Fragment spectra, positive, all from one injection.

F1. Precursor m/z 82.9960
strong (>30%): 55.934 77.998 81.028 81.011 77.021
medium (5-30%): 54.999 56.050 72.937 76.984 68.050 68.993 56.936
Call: Reads as inorganic or metal-containing ion. This scan alone may not settle the call. Eluted at 1659 s.

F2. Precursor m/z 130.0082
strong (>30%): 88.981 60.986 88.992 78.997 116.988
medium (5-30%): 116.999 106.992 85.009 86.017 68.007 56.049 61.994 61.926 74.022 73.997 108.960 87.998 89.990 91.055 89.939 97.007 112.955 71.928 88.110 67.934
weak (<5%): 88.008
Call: Reads as inorganic or metal-containing ion. This scan alone may not settle the call. Eluted at 1659 s.

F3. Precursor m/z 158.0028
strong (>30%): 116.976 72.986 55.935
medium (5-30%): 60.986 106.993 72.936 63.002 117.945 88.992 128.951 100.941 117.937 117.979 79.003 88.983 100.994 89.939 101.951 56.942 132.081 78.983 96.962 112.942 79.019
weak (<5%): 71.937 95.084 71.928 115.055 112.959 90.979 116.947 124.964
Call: Reads as inorganic or metal-containing ion. Eluted at 1656 s.

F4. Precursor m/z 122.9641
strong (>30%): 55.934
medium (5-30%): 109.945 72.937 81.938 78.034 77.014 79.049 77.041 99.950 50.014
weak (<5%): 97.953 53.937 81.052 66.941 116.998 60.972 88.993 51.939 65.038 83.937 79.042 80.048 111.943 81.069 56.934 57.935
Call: Reads as inorganic or metal-containing ion. Eluted at 1658 s.

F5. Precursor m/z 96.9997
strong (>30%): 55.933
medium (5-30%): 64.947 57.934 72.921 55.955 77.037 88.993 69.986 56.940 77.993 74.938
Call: Reads as inorganic or metal-containing ion. Eluted at 1656 s.

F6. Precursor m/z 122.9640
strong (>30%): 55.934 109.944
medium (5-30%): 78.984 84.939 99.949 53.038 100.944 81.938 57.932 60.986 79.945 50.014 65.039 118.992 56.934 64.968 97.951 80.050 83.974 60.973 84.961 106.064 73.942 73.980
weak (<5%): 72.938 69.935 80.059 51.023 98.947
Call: Reads as inorganic or metal-containing ion. Eluted at 1659 s.

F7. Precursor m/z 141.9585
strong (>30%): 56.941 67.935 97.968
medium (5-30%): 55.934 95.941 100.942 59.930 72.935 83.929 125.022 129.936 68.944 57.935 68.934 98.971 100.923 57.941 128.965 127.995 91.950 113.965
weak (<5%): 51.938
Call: Reads as inorganic or metal-containing ion. Eluted at 1659 s.

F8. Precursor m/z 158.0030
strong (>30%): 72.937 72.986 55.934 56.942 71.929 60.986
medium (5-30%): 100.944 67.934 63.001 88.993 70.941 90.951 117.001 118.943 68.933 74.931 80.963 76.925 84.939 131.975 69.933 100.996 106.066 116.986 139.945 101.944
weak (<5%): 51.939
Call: Reads as inorganic or metal-containing ion. Eluted at 1656 s.

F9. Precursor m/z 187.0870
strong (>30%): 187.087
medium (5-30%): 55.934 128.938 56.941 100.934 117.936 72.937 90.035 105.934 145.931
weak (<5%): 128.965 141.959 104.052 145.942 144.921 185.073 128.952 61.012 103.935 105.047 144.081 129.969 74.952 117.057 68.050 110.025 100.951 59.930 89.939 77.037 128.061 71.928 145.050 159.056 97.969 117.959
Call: Losses from the precursor: C2H4 to 159.056, HNCO to 144.081. Fragments with one fitting formula: 144.081 C10H10N+, 68.050 C4H6N+. No confident formula. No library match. Eluted at 1658 s.

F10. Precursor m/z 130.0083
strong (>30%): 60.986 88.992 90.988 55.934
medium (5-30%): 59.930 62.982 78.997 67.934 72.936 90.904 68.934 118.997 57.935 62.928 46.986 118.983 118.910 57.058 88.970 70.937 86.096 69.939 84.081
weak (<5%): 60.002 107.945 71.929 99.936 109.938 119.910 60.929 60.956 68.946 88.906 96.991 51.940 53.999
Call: Reads as inorganic or metal-containing ion. This scan alone may not settle the call. Eluted at 1656 s.

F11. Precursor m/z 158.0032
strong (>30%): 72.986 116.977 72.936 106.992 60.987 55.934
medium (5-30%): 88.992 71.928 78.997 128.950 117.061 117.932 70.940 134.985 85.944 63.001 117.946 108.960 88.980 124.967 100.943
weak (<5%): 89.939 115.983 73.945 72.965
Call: Reads as inorganic or metal-containing ion. Eluted at 1655 s.

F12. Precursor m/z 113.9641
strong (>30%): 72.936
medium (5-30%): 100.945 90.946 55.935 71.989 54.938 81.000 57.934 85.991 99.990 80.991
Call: Reads as inorganic or metal-containing ion. Eluted at 1660 s.

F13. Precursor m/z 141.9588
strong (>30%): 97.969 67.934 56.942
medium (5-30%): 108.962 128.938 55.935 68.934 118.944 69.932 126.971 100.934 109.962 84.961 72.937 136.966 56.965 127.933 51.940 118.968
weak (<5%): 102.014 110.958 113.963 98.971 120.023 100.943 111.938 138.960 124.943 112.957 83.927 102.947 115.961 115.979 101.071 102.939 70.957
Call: Reads as inorganic or metal-containing ion. Eluted at 1658 s.

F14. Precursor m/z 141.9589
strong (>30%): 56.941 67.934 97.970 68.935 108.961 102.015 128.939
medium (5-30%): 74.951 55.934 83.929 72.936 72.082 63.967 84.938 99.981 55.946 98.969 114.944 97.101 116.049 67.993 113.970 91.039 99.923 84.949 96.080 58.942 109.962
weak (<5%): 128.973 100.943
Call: Reads as inorganic or metal-containing ion. This scan alone may not settle the call. Eluted at 1658 s.

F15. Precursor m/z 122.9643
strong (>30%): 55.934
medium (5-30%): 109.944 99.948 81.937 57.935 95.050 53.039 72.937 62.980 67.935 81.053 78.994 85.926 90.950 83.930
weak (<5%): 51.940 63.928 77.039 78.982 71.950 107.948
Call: Reads as inorganic or metal-containing ion. Eluted at 1658 s.

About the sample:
Species: Pseudomonas aeruginosa
Instrument: timsTOF Pro
Study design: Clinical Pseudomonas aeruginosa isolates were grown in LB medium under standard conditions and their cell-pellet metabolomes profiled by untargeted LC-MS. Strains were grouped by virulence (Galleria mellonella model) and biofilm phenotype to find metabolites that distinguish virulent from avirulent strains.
This injection: extract: methanol; material: bacterial cell pellet; strain: isolate F2165; medium: LB medium; time: grown to OD600 about 2; method: reversed-phase C18 LC-MS, ESI positive, timsTOF Pro
Data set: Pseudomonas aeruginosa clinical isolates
Keywords: Pseudomonas aeruginosa
Accession: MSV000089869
